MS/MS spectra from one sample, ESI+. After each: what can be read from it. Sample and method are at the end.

spec = Spectrum(spectrumId="S1", precMz=300.1922, ions=[(70.065,100,"C4H8N+"),(84.081,4,"C5H10N+"),(86.096,21,"C5H12N+"),(183.149,19,"C10H19N2O+"),(187.108,24,"C8H15N2O3+"),(211.144,16,"C11H19N2O2+ (loss of C3H7NO2)"),(300.192,22,"C14H26N3O4+ precursor")])
ID: Ion C14H26N3O4+, likely [M+H]+ of C14H25N3O4; structure open. Estimated probability 0.99. Retention time: 3.1 min.
Candidates for C14H25N3O4 [M+H]+, with the chance of each: Ile-Pro-Ala, CCC(C)C(N)C(=O)N1CCCC1C(=O)NC(C)C(=O)O (0.16) | Leu-Pro-Ala, CC(C)CC(N)C(=O)N1CCCC1C(=O)NC(C)C(=O)O (0.11) | not listed (0.73)

spec = Spectrum(spectrumId="S2", precMz=376.1715, precursorCharge="1+", ions=[(69.070,6,"C5H9+"),(70.029,4,"C3H4NO+"),(70.065,92,"C4H8N+"),(84.044,46,"C4H6NO+"),(86.096,100,"C5H12N+"),(88.039,15,"C3H6NO2+"),(102.055,23,"C4H8NO2+"),(116.071,16,"C5H10NO2+"),(132.102,70,"C6H14NO2+"),(136.076,19,"C8H10NO+"),(139.051,6,"C6H7N2O2+"),(155.082,4,"C7H11N2O2+"),(181.061,25,"C8H9N2O3+"),(199.071,14,"C8H11N2O4+"),(201.123,8,"C9H17N2O3+"),(217.082,7,"C8H13N2O5+"),(227.067,10,"C9H11N2O5+"),(233.128,20,"C13H17N2O2+"),(245.076,19,"C9H13N2O6+"),(247.129,6,"C10H19N2O5+"),(261.123,29,"C14H17N2O3+"),(312.155,10,"C14H22N3O5+ (loss of CH2O2 + H2O)"),(340.150,6,"C15H22N3O6+ (loss of 2 H2O)"),(358.160,25,"C15H24N3O7+ (loss of H2O)")])
ID: Tentatively Glu-Asp-Ile, CCC(C)C(NC(=O)C(CC(=O)O)NC(=O)C(N)CCC(=O)O)C(=O)O or a related isomer (C15H25N3O8, [M+H]+). Estimated probability 0.52. Retention time: 3.0 min.
Candidates for C15H25N3O8 [M+H]+, with the chance of each: Glu-Asp-Ile, CCC(C)C(NC(=O)C(CC(=O)O)NC(=O)C(N)CCC(=O)O)C(=O)O (0.26) | Glu-Asp-Leu, CC(C)CC(NC(=O)C(CC(=O)O)NC(=O)C(N)CCC(=O)O)C(=O)O (0.05) | not listed (0.69)

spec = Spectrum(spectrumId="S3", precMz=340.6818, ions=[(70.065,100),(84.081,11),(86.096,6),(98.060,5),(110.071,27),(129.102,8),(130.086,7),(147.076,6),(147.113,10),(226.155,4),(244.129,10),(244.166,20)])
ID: Small ions: 130.086 C6H12NO2+, 129.102 C6H13N2O+, 110.071 C5H8N3+, 86.096 C5H12N+, 84.081 C5H10N+, 70.065 C4H8N+. Commonly read as 110.071 (histidine immonium), 70.065 (proline immonium), though other structures fit. Retention time: 3.0 min.

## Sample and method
Acquired on: Q Exactive
Sample: run type: blank
Dataset: P aeruginosa specialized metabolome
